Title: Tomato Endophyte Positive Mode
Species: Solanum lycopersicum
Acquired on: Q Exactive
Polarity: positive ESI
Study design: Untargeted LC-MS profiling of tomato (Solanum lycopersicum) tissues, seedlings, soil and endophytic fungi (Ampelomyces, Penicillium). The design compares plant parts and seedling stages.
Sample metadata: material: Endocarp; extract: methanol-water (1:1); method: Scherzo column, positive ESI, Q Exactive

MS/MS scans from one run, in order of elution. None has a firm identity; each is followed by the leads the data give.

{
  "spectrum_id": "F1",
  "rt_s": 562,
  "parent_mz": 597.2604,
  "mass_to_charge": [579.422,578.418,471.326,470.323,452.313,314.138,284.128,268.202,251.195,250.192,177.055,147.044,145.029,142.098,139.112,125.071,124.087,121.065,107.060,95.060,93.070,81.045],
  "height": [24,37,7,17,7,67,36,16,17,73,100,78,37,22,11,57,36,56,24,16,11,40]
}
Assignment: By mass alone: 142.098 C6H12N3O+, 139.112 C9H15O+, 125.071 C6H9N2O+, 124.087 C6H10N3+, 121.065 C8H9O+, 107.060 C6H7N2+, 95.060 C5H7N2+, 93.070 C7H9+, 81.045 C4H5N2+. No confident formula. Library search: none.

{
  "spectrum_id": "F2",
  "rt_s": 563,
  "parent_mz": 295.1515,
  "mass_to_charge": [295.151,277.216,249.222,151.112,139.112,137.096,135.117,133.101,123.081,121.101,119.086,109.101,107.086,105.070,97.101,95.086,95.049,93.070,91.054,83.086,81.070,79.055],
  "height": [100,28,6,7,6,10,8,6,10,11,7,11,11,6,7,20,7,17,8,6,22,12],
  "annotation": ["C14H24NaO5+ (precursor)","","","C10H15O+","C9H15O+","C9H13O+","C10H15+","C10H13+","C8H11O+","C9H13+","C9H11+","C8H13+","C8H11+","C8H9+","C7H13+","C7H11+","C6H7O+","C7H9+","C7H7+","C6H11+","C6H9+","C6H7+"]
}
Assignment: Tentative composition C14H24NaO5+. A better scan would help confirm this. (p = 0.72)

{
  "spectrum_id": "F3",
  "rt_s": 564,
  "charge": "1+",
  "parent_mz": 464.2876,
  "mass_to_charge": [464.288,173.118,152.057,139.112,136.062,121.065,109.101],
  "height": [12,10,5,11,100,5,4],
  "annotation": ["C23H38N5O5+ (precursor)","C9H17O3+","C5H6N5O+","C9H15O+","C5H6N5+","C8H9O+","C8H13+"]
}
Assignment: C23H38N5O5+; most likely C23H37N5O5 as [M+H]+. No structure assigned. (p = 0.72)

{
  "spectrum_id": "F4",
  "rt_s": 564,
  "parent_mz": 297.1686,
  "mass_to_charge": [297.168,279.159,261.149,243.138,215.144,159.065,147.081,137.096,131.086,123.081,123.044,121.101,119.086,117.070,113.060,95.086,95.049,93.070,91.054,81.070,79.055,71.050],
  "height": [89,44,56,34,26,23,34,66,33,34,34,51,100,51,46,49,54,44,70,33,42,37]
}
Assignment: Precursor loses H2O to 279.159, 2 H2O to 261.149. Tentative formulas, best first: C16H25O5+, score 0.84. Assuming C16H25O5+: peaks explained: 279.159 C16H23O4+, 261.149 C16H21O3+, 243.138 C16H19O2+, 215.144 C15H19O+, 159.065 C7H11O4+, 147.081 C10H11O+, 137.096 C9H13O+, 131.086 C10H11+, 123.081 C8H11O+, 123.044 C7H7O2+, 121.101 C9H13+, 119.086 C9H11+, 117.070 C9H9+, 113.060 C6H9O2+, 95.086 C7H11+, 95.049 C6H7O+, 93.070 C7H9+, 91.054 C7H7+, 81.070 C6H9+, 79.055 C6H7+, 71.050 C4H7O+. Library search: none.

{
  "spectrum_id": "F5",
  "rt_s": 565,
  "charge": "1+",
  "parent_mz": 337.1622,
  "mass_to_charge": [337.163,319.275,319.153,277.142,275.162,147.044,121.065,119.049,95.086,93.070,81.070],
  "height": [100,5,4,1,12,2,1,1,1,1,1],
  "annotation": ["C16H26NaO6+ (precursor)","","C16H24NaO5+","C14H22NaO4+","C15H24NaO3+","C9H7O2+","C8H9O+","C8H7O+","C7H11+","C7H9+","C6H9+"]
}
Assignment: Tentative composition C16H26NaO6+. (p = 0.88).
Structure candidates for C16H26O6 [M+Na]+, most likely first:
Isoaigialone A, CCCCCCCC1OC2=C(C(=O)OC2(C)O)C(O)C1(C)O (0.17)
something else (0.83)

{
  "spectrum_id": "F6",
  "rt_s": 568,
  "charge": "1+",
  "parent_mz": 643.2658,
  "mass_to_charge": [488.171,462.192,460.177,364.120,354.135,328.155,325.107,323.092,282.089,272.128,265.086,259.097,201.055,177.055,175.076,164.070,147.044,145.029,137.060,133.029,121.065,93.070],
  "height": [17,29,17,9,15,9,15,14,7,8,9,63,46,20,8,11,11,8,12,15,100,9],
  "annotation": ["C28H26NO7+","C27H28NO6+","C27H26NO6+","C21H18NO5+","C20H20NO5+","C19H22NO4+","C19H17O5+","C19H15O5+","","C16H18NO3+","C17H13O3+","C15H15O4+","C12H9O3+","C10H9O3+","C11H11O2+","C9H10NO2+","C9H7O2+","C9H5O2+","C8H9O2+","C8H5O2+","C8H9O+","C7H9+"]
}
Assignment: C36H39N2O9+; most likely C36H38N2O9 as [M+H]+. No structure assigned. A better scan would help confirm this. (p = 0.89)

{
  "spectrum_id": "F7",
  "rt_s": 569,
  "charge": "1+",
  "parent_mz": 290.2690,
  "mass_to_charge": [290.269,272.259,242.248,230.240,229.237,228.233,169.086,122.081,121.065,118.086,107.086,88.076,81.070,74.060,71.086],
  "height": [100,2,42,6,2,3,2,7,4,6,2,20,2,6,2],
  "annotation": ["C16H36NO3+ (precursor)","C16H34NO2+","C15H32NO+","","","C14H30NO+","","C4H12NO3+","","C5H12NO2+","C8H11+","C4H10NO+","C6H9+","C3H8NO+","C5H11+"]
}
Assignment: [M]+ of C16H36NO3; a weak lead is dodecyl-hydroxy-bis(2-hydroxyethyl)azanium, CCCCCCCCCCCC[N+](O)(CCO)CCO or something close to it. (p = 0.62).
Structure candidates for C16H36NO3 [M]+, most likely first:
dodecyl-hydroxy-bis(2-hydroxyethyl)azanium, CCCCCCCCCCCC[N+](O)(CCO)CCO (0.62)
CCCCCCCCCCCC[N+](CO)(CO)CCO (in silico) (0.04)
something else (0.34)

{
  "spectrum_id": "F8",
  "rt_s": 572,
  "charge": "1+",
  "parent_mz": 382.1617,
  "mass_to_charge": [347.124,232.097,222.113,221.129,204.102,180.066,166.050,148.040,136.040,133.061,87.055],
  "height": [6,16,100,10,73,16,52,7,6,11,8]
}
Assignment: Tentative formulas, best first: C17H24N3O7+, score 0.90. Top candidate: [M+H]+ of C17H23N3O7. Assuming C17H24N3O7+: fragments: 347.124 C17H19N2O6+, 232.097 C13H14NO3+, 222.113 C12H16NO3+, 221.129 C12H17N2O2+, 204.102 C12H14NO2+, 180.066 C9H10NO3+, 166.050 C8H8NO3+, 148.040 C8H6NO2+, 136.040 C7H6NO2+, 133.061 C4H9N2O3+, 87.055 C3H7N2O+. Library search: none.

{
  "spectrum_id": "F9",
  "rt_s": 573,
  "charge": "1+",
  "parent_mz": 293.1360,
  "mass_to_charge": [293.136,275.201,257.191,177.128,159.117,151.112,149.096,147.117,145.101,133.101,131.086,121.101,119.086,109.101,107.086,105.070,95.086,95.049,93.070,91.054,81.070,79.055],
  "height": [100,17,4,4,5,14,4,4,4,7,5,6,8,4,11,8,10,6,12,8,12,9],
  "annotation": ["C14H22NaO5+ (precursor)","","","C12H17O+","C12H15+","C10H15O+","C10H13O+","C11H15+","C11H13+","C10H13+","C10H11+","C9H13+","C9H11+","C8H13+","C8H11+","C8H9+","C7H11+","C6H7O+","C7H9+","C7H7+","C6H9+","C6H7+"]
}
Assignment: Composition C14H22NaO5+; not identified further. This ion alone may not settle the call. (p = 0.97)

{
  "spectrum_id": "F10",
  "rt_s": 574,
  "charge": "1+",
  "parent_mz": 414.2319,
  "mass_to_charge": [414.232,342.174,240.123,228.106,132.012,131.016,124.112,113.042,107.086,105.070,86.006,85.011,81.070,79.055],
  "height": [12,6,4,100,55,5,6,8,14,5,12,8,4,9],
  "annotation": ["C21H36NO5S+ (precursor)","C17H28NO4S+","C12H18NO4+","C11H18NO2S+","C4H6NO2S+","C5H7O2S+","C8H14N+","C6H9S+","C8H11+","C8H9+","C3H4NS+","C4H5S+","C6H9+","C6H7+"]
}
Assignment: C21H36NO5S+; most likely C21H35NO5S as [M+H]+. No structure assigned. A better scan would help confirm this. (p = 0.72).
Structure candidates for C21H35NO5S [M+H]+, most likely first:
CCC=CCC=CC(CC(=O)CCCCCCCC(=O)O)SCC(N)C(=O)O (in silico) (0.12)
something else (0.88)

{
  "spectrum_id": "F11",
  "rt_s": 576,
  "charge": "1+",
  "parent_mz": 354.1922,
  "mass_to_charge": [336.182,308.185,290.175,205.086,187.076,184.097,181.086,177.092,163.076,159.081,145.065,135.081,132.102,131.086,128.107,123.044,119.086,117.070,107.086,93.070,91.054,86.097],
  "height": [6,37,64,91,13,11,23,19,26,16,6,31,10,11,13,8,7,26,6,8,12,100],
  "annotation": ["C18H26NO5+","C17H26NO4+","C17H24NO3+","C12H13O3+","C12H11O2+","C9H14NO3+","C10H13O3+","C11H13O2+","C10H11O2+","C11H11O+","C10H9O+","C9H11O+","C6H14NO2+","C10H11+","C7H14NO+","C7H7O2+","C9H11+","C9H9+","C8H11+","C7H9+","C7H7+","C5H12N+"]
}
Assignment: [M+H]+ of C18H27NO6; a weak lead is CCC(C)C(NC(=O)CC1CCC(=O)C1CC=CCC(=O)O)C(=O)O or something close to it. Likely class: Carboxylic acids and derivatives. (p = 0.51).
Structure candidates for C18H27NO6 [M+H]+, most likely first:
CCC(C)C(NC(=O)CC1CCC(=O)C1CC=CCC(=O)O)C(=O)O (0.21)
something else (0.79)

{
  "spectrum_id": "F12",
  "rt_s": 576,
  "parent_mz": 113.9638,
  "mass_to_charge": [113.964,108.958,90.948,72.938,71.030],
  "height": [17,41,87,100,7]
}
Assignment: Likely iron adduct ion: FeC2H4NO+. (p = 0.97)

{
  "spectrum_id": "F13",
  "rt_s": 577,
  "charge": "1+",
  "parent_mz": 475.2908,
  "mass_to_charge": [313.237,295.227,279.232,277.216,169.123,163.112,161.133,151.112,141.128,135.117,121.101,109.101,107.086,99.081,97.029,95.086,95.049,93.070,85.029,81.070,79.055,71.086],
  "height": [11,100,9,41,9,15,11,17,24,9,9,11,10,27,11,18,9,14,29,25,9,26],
  "annotation": ["C18H33O4+","C18H31O3+","C18H31O2+","C18H29O2+","C10H17O2+","C11H15O+","C12H17+","C10H15O+","C9H17O+","C10H15+","C9H13+","C8H13+","C8H11+","C6H11O+","C5H5O2+","C7H11+","C6H7O+","C7H9+","C4H5O2+","C6H9+","C6H7+","C5H11+"]
}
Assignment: Tentative composition C24H43O9+. (p = 0.76)

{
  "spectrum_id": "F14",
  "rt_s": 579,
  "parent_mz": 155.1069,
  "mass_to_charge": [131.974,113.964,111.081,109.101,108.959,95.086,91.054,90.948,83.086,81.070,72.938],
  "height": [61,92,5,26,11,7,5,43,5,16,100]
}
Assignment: C9H15O2+; most likely C9H14O2 as [M+H]+. No structure assigned. Much of the strong signal is not assigned to this ion.

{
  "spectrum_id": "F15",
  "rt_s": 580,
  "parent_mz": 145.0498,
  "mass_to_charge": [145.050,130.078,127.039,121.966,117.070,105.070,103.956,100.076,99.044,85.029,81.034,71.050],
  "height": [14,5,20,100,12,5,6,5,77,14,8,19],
  "annotation": ["C6H9O4+ (precursor)","","C6H7O3+","","","","","","C5H7O2+","C4H5O2+","C5H5O+","C4H7O+"]
}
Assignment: Composition C6H9O4+; not identified further. (p = 1.00)

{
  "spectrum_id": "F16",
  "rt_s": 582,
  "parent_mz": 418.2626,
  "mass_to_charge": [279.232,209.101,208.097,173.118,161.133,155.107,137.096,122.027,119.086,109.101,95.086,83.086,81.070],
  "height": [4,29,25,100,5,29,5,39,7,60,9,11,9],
  "annotation": ["C18H31O2+","C12H17OS+","C11H14NO3+","C9H17O3+","C12H17+","C9H15O2+","C9H13O+","C3H8NO2S+","C9H11+","C8H13+","C7H11+","C6H11+","C6H9+"]
}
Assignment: C21H40NO5S+; most likely C21H39NO5S as [M+H]+. No structure assigned. Likely class: Fatty Acyls. (p = 0.89)

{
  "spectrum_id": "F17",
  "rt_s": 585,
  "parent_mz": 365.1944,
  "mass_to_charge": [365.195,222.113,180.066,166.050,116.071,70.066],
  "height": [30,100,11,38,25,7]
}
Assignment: Tentative composition C18H30NaO6+. A better scan would help confirm this. Much of the strong signal is not assigned to this ion.

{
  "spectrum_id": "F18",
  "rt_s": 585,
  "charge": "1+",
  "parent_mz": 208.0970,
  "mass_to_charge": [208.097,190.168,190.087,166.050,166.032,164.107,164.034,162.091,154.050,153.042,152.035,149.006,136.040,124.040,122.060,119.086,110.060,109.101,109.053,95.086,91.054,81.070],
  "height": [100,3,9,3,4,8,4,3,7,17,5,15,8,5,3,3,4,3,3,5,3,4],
  "annotation": ["C11H14NO3+ (precursor)","","C11H12NO2+","C8H8NO3+","","C10H14NO+","C8H6NO3+","C10H12NO+","C7H8NO3+","C7H7NO3+•","C7H6NO3+","","C7H6NO2+","C6H6NO2+","C7H8NO+","C9H11+","C6H8NO+","C8H13+","C6H7NO+•","C7H11+","C7H7+","C6H9+"]
}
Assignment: C11H14NO3+; most likely C11H13NO3 as [M+H]+. No structure assigned. (p = 0.80)

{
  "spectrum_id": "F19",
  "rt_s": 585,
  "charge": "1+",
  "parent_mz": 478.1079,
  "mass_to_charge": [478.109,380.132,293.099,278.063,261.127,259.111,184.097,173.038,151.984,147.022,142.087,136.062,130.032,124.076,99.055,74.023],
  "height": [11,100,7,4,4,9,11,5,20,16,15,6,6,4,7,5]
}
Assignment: Precursor loses H3PO4 to 380.132. By mass alone: 142.087 C7H12NO2+, 136.062 C5H6N5+, 99.055 C4H7N2O+, 74.023 C2H4NO2+. No confident formula. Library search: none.

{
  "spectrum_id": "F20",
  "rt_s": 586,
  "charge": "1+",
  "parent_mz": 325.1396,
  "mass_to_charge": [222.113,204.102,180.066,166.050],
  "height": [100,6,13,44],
  "annotation": ["C12H16NO3+","C12H14NO2+","C9H10NO3+","C8H8NO3+"]
}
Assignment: C15H21N2O6+; most likely C15H20N2O6 as [M+H]+. No structure assigned. Likely class: Carboxylic acids and derivatives. (p = 0.88)

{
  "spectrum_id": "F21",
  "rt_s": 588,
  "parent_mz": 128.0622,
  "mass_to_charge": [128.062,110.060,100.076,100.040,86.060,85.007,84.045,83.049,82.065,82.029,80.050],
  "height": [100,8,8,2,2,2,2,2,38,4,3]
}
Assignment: No confident formula. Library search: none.

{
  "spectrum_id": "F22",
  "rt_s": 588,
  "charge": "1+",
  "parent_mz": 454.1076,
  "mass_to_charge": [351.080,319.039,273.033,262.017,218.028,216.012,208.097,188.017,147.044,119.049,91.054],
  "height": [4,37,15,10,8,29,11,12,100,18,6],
  "annotation": ["C19H15N2O3S+","C14H11N2O5S+","","C12H8NO4S+","C11H8NO2S+","C11H6NO2S+","C11H14NO3+","C10H6NOS+","C9H7O2+","C8H7O+","C7H7+"]
}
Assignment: Tentative composition C22H20N3O6S+. (p = 0.70)
